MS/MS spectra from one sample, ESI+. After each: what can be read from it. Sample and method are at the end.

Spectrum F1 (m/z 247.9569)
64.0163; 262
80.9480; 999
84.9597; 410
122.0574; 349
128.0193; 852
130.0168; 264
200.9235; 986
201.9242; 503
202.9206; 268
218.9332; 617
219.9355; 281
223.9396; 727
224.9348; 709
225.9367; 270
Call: Reads as inorganic or metal-containing ion. Eluted at 30 s.

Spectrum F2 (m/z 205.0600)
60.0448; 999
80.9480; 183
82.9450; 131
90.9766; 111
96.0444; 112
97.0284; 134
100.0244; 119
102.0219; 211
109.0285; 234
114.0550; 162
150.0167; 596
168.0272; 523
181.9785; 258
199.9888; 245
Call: Fragments with one fitting formula: 114.0550 C5H8NO2+, 109.0285 C6H5O2+, 97.0284 C5H5O2+, 96.0444 C5H6NO+, 60.0448 C2H6NO+. Eluted at 23 s.

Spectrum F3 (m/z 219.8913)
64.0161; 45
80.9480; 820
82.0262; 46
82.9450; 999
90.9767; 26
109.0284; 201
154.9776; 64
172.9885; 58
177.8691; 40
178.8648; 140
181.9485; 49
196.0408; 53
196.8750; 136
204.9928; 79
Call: Reads as inorganic or metal-containing ion. Eluted at 18 s.

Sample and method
Source given for the study: environmental samples
Instrument: Q Exactive
Preparation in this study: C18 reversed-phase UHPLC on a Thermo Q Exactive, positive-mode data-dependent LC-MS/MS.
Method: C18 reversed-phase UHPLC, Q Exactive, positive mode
Dataset: EMP 500 Metabolomics
